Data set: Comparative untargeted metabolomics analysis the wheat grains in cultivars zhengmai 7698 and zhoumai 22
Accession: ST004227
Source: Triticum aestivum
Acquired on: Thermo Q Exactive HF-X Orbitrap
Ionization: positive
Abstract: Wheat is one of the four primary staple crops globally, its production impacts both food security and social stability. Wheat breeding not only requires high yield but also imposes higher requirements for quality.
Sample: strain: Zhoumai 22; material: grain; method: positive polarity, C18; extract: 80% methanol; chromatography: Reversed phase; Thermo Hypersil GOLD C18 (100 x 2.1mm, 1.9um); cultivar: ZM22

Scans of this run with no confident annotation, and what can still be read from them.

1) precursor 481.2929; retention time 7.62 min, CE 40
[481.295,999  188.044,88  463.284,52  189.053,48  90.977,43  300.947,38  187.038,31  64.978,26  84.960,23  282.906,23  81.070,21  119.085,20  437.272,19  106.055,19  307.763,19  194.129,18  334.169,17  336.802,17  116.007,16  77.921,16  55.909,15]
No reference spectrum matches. No confident formula. Losses from the precursor: H2O to 463.284. Fragments with one fitting formula: 119.085 C9H11+, 81.070 C6H9+. The spectrum may be mixed.

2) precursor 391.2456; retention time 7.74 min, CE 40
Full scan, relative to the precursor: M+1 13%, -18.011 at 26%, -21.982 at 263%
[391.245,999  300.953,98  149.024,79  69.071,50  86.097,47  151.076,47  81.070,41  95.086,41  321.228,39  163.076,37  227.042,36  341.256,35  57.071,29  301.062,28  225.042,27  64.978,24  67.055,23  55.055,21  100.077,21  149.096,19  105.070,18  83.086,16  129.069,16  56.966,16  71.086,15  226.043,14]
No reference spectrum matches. No confident formula. Fragments with one fitting formula: 149.096 C10H13O+, 105.070 C8H9+, 100.077 C5H10NO+, 95.086 C7H11+, 86.097 C5H12N+, 83.086 C6H11+, 81.070 C6H9+, 71.086 C5H11+, 69.071 C5H9+, 67.055 C5H7+, 57.071 C4H9+, 55.055 C4H7+. Commonly read as 86.097 (leucine or isoleucine immonium), though other structures fit.

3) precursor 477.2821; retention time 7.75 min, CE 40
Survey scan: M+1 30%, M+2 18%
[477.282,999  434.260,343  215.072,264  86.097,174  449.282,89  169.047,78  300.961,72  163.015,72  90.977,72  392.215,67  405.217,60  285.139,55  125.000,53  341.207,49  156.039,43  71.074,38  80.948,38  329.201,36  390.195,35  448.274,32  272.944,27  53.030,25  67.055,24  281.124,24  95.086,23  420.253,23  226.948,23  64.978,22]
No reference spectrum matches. No confident formula. Fragments with one fitting formula: 95.086 C7H11+, 86.097 C5H12N+, 67.055 C5H7+. Commonly read as 86.097 (leucine or isoleucine immonium), though other structures fit.

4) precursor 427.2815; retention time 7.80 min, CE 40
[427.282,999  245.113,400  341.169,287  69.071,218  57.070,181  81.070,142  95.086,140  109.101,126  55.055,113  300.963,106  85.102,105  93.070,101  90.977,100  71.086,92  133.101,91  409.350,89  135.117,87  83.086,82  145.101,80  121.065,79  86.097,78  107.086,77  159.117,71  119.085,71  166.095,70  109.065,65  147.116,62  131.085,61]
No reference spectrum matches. No confident formula. Fragments with one fitting formula: 159.117 C12H15+, 145.101 C11H13+, 135.117 C10H15+, 133.101 C10H13+, 119.085 C9H11+, 109.101 C8H13+, 109.065 C7H9O+, 107.086 C8H11+, 95.086 C7H11+, 93.070 C7H9+, 86.097 C5H12N+, 85.102 C6H13+, 83.086 C6H11+, 81.070 C6H9+, 71.086 C5H11+, 69.071 C5H9+, 57.070 C4H9+, 55.055 C4H7+. Commonly read as 86.097 (leucine or isoleucine immonium), though other structures fit. The spectrum may be mixed.

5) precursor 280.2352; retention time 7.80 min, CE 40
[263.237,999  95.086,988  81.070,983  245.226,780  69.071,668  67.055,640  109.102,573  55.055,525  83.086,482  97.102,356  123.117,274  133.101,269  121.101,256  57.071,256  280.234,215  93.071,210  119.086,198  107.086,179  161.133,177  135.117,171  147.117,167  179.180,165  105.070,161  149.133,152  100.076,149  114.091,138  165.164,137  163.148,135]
Composition C18H31O2+; not identified further. Class: Fatty Acyls. What was isolated is the M+1 isotope of that ion. The spectrum may be mixed.

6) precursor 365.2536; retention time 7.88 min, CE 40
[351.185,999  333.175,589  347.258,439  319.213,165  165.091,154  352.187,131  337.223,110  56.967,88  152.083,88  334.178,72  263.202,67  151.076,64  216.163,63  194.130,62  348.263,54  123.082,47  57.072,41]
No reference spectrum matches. No confident formula. The spectrum may be mixed.

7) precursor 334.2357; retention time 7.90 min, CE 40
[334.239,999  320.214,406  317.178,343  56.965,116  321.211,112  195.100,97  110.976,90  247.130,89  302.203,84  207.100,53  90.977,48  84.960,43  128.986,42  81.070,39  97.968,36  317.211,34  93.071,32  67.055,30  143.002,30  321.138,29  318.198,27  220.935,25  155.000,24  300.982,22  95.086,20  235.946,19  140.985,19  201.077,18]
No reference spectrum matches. No confident formula. Fragments with one fitting formula: 93.071 C7H9+, 81.070 C6H9+, 67.055 C5H7+. The spectrum may be mixed.

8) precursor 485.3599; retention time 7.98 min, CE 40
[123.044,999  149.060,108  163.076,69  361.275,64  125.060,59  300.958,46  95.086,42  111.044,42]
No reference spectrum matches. Tentative formulas, best first: C29H50NaO4+ (67% of fragment height). Fragments with one fitting formula: 125.060 C7H9O2+, 123.044 C7H7O2+. The spectrum may be mixed.
